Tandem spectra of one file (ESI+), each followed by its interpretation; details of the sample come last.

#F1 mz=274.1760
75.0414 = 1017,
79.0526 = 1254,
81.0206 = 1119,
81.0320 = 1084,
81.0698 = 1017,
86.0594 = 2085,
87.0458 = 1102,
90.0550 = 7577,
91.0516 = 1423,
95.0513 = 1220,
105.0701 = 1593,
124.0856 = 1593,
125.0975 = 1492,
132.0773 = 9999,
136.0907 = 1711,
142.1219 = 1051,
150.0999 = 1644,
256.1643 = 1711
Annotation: Ion formula probably C12H24N3O4+. Likely class: Carboxylic acids and derivatives. A better scan would help confirm this. (p = 0.82). RT = 2.3 min.
Peak formulas, by exact mass: 79.0526 C6H7+; 81.0698 C6H9+; 86.0594 C4H8NO+; 90.0550 C3H8NO2+; 91.0516 C2H7N2O2+; 105.0701 C8H9+; 124.0856 C6H10N3+; 125.0975 C8H13O+; 132.0773 C4H10N3O2+; 142.1219 C8H16NO+; 256.1643 C12H22N3O3+ loss of H2O

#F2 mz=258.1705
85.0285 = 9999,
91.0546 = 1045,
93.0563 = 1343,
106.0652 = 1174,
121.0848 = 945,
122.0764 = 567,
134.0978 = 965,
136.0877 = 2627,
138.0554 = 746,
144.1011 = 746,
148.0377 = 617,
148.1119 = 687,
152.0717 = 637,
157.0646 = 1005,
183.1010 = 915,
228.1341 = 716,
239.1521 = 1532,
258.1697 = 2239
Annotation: Ion C13H24NO4+, likely [M+H]+ of C13H23NO4; structure open. A better scan would help confirm this. (p = 0.76). RT = 2.3 min.
Peak formulas, by exact mass: 85.0285 C4H5O2+; 91.0546 C7H7+; 93.0563 C3H9O3+; 106.0652 C7H8N+; 121.0848 C5H13O3+; 134.0978 C9H12N+; 138.0554 C7H8NO2+; 144.1011 C7H14NO2+; 148.1119 C10H14N+; 183.1010 C10H15O3+ loss of C3H9NO; 258.1697 C13H24NO4+ (precursor)

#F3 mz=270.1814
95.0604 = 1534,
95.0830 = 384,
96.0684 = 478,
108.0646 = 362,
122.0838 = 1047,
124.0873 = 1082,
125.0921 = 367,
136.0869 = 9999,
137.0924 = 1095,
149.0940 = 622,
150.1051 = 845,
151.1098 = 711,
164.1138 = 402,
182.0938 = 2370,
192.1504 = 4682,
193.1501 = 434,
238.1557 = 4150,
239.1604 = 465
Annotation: Ion C13H24N3O3+, likely [M+H]+ of C13H23N3O3; structure open. (p = 0.82). RT = 2.4 min.
Peak formulas, by exact mass: 95.0604 C5H7N2+; 124.0873 C6H10N3+; 136.0869 C7H10N3+; 192.1504 C11H18N3+ loss of C2H6O3; 238.1557 C12H20N3O2+ loss of CH4O

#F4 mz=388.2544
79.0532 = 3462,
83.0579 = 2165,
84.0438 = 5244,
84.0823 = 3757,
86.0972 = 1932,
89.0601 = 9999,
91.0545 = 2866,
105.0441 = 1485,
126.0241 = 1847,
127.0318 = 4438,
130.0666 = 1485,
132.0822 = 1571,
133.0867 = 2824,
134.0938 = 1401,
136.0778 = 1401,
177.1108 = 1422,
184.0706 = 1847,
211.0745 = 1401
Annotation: Ion formula probably C16H38NO9+. (p = 0.58). RT = 2.3 min.
Peak formulas, by exact mass: 79.0532 C6H7+; 89.0601 C4H9O2+; 91.0545 C7H7+; 133.0867 C6H13O3+; 177.1108 C8H17O4+

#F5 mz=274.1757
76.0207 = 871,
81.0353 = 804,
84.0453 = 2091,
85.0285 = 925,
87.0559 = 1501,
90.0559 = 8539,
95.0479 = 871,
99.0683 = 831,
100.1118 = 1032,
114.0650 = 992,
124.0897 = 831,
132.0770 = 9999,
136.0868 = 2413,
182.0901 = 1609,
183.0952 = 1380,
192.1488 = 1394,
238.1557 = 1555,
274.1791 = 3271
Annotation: Ion formula probably C12H24N3O4+. Likely class: Carboxylic acids and derivatives. A better scan would help confirm this. (p = 0.81). RT = 2.3 min.
Peak formulas, by exact mass: 84.0453 C4H6NO+; 85.0285 C4H5O2+; 87.0559 C3H7N2O+; 90.0559 C3H8NO2+; 100.1118 C6H14N+; 114.0650 C4H8N3O+; 132.0770 C4H10N3O2+; 136.0868 C7H10N3+; 192.1488 C11H18N3+ loss of CH6O4; 238.1557 C12H20N3O2+ loss of 2 H2O; 274.1791 C12H24N3O4+ (precursor)

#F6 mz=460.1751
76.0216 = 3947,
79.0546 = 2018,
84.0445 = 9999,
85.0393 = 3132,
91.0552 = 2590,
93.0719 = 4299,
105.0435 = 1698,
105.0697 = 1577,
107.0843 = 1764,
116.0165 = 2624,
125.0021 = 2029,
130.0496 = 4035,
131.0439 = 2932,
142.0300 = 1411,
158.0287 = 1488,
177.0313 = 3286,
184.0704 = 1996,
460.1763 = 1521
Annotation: Ion formula probably C18H32NNaO9P+. Another ion of the same compound would help confirm this. (p = 0.63). RT = 2.4 min.
Peak formulas, by exact mass: 79.0546 C6H7+; 84.0445 C4H6NO+; 91.0552 C7H7+; 105.0697 C8H9+; 130.0496 C5H8NO3+

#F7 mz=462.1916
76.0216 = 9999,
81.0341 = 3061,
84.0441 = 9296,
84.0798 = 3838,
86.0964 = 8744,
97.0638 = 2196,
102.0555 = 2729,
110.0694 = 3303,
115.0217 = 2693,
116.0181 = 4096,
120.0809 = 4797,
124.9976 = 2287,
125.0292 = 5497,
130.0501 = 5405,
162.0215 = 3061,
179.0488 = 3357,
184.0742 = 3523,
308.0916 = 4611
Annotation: Fragments with one fitting formula: 120.0809 C8H10N+, 102.0555 C4H8NO2+, 86.0964 C5H12N+, 84.0798 C5H10N+. Ranked ion formulas (unconfirmed): C19H32N3O8S+ (score 0.12, explains 90%). RT = 2.4 min

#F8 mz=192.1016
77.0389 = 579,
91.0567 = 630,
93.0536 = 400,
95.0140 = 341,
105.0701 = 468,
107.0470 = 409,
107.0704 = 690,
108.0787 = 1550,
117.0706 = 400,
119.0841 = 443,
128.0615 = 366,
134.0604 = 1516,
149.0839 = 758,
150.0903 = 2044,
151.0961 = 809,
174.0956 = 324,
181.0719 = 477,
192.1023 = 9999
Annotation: Ion formula C11H14NO2+; adduct and structure open. RT = 2.4 min

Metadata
Organism: Mus musculus
Mass spectrometer: maXis
Preparation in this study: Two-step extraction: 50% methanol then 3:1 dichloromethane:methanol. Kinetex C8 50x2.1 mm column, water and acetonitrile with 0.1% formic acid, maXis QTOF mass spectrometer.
Sample: material: heart tissue; health: chronic Trypanosoma cruzi infection (Chagas disease)
Study: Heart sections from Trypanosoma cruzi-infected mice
